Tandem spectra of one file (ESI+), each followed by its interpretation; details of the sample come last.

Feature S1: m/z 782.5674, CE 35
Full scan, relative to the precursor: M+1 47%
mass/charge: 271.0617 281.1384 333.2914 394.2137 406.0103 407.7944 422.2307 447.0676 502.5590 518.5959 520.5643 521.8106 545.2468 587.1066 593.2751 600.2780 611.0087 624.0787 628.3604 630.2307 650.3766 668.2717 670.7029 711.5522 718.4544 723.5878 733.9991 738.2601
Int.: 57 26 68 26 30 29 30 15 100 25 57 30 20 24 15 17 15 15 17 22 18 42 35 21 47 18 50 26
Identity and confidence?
Best ion formula, uncertain: C44H81NO8P+. A better scan would help confirm this. Some main peaks are unassigned, so the spectrum may be mixed. RT = 80.9 min

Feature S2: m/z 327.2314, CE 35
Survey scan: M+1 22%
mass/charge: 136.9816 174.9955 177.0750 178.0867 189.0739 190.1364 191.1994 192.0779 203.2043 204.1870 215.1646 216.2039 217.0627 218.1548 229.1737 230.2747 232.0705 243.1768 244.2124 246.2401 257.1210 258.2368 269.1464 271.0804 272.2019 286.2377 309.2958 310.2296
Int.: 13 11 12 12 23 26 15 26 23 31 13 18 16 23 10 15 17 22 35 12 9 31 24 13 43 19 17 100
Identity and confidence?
Best ion formula, uncertain: C22H31O2+. Some main peaks are unassigned, so the spectrum may be mixed. RT = 81.1 min

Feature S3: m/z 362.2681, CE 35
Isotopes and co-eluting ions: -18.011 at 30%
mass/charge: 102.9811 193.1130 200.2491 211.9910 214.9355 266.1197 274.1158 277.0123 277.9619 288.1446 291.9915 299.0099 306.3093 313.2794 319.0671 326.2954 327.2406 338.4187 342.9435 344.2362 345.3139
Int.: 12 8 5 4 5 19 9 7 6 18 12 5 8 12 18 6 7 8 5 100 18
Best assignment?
Best ion formula, uncertain: C22H36NO3+. RT = 81.1 min

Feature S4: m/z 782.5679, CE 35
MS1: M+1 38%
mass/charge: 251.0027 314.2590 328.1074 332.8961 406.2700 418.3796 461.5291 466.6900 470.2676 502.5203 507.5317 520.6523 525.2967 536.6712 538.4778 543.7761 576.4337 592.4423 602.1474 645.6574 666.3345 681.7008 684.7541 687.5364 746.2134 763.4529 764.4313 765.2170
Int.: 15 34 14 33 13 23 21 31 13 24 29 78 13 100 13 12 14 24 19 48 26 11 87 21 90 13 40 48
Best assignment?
Best ion formula, uncertain: C44H81NO8P+. Some main peaks are unassigned, so the spectrum may be mixed. RT = 80.9 min

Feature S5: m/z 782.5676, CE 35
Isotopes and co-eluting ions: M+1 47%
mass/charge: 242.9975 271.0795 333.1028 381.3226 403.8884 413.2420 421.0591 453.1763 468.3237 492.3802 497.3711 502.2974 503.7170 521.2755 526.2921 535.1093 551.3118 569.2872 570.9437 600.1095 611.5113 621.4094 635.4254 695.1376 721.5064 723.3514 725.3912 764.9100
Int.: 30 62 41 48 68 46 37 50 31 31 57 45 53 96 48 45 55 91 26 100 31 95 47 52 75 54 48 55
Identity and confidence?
Best ion formula, uncertain: C44H81NO8P+. A better scan would help confirm this. Some main peaks are unassigned, so the spectrum may be mixed. RT = 81.0 min

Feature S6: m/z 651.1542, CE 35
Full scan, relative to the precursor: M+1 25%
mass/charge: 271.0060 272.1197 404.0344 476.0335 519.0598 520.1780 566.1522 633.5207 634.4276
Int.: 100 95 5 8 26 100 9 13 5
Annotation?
Tentative formulas, best first: C23H32N4O16P+, score 0.14. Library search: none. RT = 81.4 min

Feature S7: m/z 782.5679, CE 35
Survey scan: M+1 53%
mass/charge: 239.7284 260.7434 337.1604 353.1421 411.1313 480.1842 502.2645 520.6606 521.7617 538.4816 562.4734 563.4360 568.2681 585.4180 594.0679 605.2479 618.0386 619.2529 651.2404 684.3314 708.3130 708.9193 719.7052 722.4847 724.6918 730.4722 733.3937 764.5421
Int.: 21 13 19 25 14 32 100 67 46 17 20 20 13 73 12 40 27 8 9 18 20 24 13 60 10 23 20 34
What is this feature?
Best ion formula, uncertain: C44H81NO8P+. Some main peaks are unassigned, so the spectrum may be mixed. RT = 81.5 min

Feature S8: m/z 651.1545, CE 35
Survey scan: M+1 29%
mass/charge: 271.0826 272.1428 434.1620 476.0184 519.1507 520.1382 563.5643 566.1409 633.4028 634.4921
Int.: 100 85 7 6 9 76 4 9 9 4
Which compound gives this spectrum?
Tentative formulas, best first: C37H26F3N2O4S+, score 0.27; C40H25F2N2O3S+, score 0.25. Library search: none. RT = 81.3 min

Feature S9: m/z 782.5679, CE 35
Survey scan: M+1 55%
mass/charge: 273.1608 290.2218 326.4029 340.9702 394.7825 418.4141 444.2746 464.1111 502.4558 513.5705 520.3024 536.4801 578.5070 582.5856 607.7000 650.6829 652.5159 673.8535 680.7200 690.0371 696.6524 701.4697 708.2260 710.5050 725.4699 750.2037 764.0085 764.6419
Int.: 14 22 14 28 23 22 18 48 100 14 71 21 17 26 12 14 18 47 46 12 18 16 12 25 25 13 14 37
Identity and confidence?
Best ion formula, uncertain: C44H81NO8P+. A better scan would help confirm this. RT = 81.5 min

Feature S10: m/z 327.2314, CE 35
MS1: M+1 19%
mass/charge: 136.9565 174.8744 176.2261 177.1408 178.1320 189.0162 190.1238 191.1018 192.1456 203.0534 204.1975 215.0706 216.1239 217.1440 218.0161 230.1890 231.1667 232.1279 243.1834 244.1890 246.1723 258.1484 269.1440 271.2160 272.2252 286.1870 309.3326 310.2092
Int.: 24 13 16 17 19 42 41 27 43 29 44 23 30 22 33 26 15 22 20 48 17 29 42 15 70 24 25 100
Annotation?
Best ion formula, uncertain: C22H31O2+. A better scan would help confirm this. Some main peaks are unassigned, so the spectrum may be mixed. RT = 81.1 min

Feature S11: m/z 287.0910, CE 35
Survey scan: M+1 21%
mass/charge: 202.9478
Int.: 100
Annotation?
Composition C16H15O5+; not identified further. A better scan would help confirm this. Some main peaks are unassigned, so the spectrum may be mixed. RT = 81.4 min

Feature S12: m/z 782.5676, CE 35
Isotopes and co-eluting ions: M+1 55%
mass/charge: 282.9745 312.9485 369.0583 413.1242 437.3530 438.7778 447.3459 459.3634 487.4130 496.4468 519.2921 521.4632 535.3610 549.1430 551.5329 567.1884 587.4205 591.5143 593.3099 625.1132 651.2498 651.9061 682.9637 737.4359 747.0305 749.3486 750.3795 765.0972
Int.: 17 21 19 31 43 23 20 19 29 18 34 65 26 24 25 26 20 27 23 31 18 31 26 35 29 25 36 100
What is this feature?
Best ion formula, uncertain: C44H81NO8P+. A better scan would help confirm this. Some main peaks are unassigned, so the spectrum may be mixed. RT = 81.5 min

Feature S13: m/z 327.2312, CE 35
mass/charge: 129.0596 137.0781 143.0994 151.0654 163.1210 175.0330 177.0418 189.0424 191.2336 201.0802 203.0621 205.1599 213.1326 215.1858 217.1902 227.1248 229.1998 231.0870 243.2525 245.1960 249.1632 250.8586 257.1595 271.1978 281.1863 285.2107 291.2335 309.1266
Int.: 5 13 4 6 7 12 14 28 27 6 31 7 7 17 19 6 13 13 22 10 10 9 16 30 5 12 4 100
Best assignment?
Best ion formula, uncertain: C22H31O2+. A better scan would help confirm this. Some main peaks are unassigned, so the spectrum may be mixed. The spectrum may be mixed. RT = 80.9 min

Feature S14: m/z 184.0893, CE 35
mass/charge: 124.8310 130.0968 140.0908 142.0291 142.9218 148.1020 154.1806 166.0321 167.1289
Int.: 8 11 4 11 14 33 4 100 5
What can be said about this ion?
No formula scored well. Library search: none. RT = 80.6 min

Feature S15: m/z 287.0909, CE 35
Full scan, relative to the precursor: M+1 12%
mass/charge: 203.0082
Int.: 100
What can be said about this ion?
Best ion formula, uncertain: C16H15O5+. A better scan would help confirm this. Some main peaks are unassigned, so the spectrum may be mixed. RT = 80.8 min

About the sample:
Listed for the study as a whole: Petroselinum crispum, blank sample
Instrument: LTQ-FT (Thermo Fisher Scientific)
Sample metadata: tissue: shoot; treatment: greenhouse grown, 15N labeled; cultivar: Paramount; organism: Petroselinum crispum
Project: LC-MS analysis of parsley
